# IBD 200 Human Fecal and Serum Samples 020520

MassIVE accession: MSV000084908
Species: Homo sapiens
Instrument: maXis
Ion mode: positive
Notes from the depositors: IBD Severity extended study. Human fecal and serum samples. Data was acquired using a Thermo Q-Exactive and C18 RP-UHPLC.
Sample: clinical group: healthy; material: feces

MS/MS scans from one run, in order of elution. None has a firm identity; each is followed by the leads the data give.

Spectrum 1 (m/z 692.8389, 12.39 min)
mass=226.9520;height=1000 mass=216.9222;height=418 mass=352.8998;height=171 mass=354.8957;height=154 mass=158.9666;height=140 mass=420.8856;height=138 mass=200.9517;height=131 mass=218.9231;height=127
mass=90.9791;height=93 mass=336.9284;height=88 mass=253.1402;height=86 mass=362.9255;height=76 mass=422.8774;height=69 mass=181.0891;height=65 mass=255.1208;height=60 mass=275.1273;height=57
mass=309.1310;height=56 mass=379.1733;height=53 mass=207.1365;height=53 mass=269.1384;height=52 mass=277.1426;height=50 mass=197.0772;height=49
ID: Likely inorganic or metal-containing ion.

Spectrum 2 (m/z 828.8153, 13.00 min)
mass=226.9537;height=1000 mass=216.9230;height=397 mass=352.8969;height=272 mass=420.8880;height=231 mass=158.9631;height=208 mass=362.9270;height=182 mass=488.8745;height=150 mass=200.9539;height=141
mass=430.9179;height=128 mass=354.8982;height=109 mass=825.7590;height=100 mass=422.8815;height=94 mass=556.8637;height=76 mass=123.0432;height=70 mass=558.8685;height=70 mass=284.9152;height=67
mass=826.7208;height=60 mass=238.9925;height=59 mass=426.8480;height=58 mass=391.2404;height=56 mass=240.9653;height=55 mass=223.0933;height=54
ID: Likely salt cluster ion: C11H11O22ClNa13+.

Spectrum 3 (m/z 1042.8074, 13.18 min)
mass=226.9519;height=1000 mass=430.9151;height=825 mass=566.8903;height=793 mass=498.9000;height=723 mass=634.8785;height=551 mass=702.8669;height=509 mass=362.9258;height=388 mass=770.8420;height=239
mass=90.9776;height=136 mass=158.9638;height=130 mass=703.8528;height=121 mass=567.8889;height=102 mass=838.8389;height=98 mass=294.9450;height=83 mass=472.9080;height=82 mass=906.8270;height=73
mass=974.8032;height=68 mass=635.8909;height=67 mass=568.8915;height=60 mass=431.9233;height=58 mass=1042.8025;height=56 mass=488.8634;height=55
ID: Likely salt cluster ion: C15H13O28F3Na15+.

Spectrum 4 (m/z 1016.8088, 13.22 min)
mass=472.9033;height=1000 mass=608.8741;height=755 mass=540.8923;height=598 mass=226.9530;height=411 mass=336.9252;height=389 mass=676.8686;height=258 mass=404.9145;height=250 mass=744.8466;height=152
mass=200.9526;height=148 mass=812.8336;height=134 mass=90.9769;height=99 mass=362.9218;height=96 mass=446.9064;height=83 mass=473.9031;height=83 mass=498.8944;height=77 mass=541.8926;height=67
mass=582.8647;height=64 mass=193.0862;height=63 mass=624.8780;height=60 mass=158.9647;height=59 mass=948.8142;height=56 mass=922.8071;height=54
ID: Likely salt cluster ion: C13H15N2O30Na13K+.
